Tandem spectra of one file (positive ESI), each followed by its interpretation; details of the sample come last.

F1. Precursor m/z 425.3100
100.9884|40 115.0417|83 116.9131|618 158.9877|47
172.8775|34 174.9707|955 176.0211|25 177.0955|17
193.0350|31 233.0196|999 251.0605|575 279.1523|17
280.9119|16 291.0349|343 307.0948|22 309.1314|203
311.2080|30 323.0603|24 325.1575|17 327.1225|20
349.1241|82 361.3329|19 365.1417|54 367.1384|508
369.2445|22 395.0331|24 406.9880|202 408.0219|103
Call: Ion formula probably C21H45O8+. This ion alone may not settle the call. Much of the strong signal is not assigned to this ion. Retention time: 3.3 min.

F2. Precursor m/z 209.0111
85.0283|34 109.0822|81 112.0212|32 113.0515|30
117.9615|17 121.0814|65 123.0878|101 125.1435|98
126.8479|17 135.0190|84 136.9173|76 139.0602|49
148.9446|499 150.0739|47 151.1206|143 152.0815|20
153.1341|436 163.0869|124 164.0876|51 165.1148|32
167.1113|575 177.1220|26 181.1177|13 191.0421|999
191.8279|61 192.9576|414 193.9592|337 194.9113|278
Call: Reads as inorganic or metal-containing ion. This scan alone may not settle the call. Retention time: 5.1 min.

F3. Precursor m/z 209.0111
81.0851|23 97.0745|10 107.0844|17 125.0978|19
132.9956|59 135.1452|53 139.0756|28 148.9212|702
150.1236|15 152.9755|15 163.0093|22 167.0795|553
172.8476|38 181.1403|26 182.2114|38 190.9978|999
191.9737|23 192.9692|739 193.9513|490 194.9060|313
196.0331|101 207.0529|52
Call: Reads as inorganic or metal-containing ion. This scan alone may not settle the call. Retention time: 6.3 min.

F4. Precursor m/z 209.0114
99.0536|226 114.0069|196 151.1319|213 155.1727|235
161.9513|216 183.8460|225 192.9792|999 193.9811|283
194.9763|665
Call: Reads as inorganic or metal-containing ion. Retention time: 7.5 min.

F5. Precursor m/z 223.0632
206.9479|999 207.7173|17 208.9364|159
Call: Reads as siloxane background ion. This scan alone may not settle the call. Retention time: 7.5 min.

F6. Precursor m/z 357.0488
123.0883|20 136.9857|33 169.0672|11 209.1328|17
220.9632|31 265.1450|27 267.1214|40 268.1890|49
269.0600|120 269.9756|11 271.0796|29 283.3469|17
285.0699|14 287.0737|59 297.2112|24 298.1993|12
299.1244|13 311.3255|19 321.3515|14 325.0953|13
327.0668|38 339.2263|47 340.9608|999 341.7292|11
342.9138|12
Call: Reads as siloxane background ion. This scan alone may not settle the call. Retention time: 9.7 min.

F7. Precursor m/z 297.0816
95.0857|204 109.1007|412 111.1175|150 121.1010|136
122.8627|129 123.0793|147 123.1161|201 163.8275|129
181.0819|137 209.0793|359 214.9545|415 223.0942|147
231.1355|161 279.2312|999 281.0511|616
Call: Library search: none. Formula: undetermined. By mass alone: 111.1175 C8H15+, 95.0857 C7H11+. Retention time: 10.0 min.

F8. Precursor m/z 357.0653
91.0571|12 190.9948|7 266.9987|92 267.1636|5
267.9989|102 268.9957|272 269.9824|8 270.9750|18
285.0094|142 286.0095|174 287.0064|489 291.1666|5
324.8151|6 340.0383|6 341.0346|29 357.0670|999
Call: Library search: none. Tentative formulas, best first: C13H17N4O4S2+ 0.09. Retention time: 10.2 min.

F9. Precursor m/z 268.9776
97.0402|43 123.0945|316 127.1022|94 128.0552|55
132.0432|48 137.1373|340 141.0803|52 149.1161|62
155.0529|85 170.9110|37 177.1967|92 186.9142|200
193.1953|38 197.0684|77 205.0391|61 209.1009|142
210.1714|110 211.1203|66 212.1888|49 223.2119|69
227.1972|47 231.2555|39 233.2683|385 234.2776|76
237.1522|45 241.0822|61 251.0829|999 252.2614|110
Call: Reads as inorganic or metal-containing ion. This scan alone may not settle the call. Retention time: 10.4 min.

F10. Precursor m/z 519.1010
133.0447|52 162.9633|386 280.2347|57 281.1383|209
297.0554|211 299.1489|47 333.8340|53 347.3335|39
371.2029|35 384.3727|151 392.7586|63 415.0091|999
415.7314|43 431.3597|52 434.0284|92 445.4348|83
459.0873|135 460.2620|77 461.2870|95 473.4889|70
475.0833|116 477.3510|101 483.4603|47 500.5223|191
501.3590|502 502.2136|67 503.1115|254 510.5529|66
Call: Reads as siloxane background ion. This scan alone may not settle the call. Retention time: 10.7 min.

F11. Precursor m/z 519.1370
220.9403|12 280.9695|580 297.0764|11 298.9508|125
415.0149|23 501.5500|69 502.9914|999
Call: Reads as siloxane background ion. This scan alone may not settle the call. Retention time: 12.1 min.

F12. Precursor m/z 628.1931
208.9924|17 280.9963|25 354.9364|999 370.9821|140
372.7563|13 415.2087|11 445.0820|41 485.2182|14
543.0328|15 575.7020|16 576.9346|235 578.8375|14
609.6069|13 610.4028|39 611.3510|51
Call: Reads as siloxane background ion. This scan alone may not settle the call. Retention time: 12.8 min.

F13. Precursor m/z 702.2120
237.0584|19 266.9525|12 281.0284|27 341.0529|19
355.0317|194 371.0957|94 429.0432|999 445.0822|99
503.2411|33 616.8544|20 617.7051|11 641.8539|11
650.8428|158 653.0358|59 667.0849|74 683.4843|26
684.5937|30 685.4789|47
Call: Reads as siloxane background ion. This scan alone may not settle the call. Retention time: 14.8 min.

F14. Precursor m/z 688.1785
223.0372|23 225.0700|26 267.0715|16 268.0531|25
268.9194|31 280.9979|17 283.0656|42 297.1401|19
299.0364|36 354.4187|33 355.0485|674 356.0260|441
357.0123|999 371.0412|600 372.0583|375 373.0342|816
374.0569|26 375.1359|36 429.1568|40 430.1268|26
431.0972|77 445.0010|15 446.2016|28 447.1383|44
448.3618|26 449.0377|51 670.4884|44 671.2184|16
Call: Reads as siloxane background ion. This scan alone may not settle the call. Retention time: 16.0 min.

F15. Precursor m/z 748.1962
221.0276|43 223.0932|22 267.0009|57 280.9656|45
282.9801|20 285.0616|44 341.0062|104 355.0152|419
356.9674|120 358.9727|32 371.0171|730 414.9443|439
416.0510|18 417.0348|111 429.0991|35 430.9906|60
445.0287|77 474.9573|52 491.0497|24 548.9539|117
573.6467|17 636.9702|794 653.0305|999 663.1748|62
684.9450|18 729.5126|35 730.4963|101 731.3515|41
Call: Reads as siloxane background ion. This scan alone may not settle the call. Retention time: 16.6 min.

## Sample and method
MS platform: LTQ Velos ETD
Study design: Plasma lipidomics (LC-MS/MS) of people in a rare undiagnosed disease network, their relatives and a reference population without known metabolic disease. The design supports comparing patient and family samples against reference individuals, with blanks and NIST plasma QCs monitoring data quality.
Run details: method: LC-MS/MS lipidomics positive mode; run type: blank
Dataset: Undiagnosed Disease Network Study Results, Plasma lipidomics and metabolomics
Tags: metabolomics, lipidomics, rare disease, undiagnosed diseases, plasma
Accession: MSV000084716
